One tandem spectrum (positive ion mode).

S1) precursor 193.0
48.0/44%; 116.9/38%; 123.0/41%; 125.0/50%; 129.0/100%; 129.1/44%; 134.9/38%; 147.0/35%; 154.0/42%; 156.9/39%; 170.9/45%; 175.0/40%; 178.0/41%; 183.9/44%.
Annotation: Likely inorganic or metal-containing ion. RT = 13.0 min

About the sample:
Sample origin: Mus musculus
Acquired on: maXis
This injection: material: brain
Study: Autism MIA mouse model 20140808
